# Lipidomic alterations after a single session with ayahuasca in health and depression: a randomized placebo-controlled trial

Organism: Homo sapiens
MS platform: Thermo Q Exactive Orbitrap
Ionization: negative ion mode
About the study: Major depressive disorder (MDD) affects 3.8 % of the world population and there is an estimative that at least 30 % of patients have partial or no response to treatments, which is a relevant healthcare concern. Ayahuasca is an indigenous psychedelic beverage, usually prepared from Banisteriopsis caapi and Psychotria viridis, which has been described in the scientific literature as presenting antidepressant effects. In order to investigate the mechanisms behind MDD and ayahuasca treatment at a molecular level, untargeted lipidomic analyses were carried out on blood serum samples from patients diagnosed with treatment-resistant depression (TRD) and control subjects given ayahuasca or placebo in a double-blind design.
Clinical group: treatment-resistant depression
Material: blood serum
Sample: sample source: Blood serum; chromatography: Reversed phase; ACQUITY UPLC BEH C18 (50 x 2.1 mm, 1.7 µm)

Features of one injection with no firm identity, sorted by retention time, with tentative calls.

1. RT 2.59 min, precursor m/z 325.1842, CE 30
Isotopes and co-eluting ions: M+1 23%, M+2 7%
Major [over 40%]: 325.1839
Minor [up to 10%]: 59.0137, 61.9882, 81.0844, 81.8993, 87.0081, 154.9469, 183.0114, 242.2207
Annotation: Fragment formulas: 183.0114 C8H7O3S-, 87.0081 C3H3O3-, 59.0137 C2H3O2-. Ion formula probably C18H29O3S-. Likely class: Benzene and substituted derivatives.

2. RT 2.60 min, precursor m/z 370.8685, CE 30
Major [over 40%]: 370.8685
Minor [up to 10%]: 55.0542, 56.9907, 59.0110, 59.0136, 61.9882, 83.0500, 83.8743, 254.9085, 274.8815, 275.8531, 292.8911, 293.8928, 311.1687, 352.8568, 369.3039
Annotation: Reads as salt cluster ion (C2H4N2O10Cl2Na2K-).

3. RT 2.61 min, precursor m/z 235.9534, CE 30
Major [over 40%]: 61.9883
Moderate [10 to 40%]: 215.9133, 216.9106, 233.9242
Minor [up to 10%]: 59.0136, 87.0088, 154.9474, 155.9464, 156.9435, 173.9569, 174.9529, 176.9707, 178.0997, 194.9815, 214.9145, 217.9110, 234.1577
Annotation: Reads as inorganic or metal-containing ion.

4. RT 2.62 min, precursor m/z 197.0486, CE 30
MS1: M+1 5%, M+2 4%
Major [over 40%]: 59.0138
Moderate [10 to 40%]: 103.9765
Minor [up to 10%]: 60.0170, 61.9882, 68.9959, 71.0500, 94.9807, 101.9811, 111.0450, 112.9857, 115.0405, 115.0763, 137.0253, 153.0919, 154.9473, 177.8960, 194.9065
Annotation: Fragments with one fitting formula: 59.0138 C2H3O2-. Ranked ion formulas (unconfirmed): C6H13O5S- (score 0.57, explains 45%). If right, neutral C6H14O5S, [M-H]-. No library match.

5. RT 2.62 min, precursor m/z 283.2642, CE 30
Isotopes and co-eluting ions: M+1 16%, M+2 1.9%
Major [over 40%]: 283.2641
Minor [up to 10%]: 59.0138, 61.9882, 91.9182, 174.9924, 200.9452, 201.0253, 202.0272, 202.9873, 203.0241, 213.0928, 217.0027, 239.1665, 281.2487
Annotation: Ion formula C18H35O2-; adduct and structure open.

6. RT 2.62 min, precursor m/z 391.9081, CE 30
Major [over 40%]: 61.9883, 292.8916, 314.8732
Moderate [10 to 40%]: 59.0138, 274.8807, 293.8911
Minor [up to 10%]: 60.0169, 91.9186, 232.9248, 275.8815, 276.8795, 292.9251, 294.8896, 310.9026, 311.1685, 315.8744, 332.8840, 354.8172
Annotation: Reads as inorganic or metal-containing ion.

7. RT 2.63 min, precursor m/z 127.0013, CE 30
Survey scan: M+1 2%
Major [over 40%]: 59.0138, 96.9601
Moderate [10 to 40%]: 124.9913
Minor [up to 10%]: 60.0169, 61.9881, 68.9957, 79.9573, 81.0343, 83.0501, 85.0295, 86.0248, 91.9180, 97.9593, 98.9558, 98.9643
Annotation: Fragments with one fitting formula: 59.0138 C2H3O2-. Formula: undetermined. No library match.

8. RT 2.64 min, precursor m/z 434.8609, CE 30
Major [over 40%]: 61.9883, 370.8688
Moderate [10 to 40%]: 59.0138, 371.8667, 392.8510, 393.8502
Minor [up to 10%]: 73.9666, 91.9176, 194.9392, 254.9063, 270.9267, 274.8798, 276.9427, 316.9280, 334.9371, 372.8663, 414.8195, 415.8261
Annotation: Reads as inorganic or metal-containing ion.
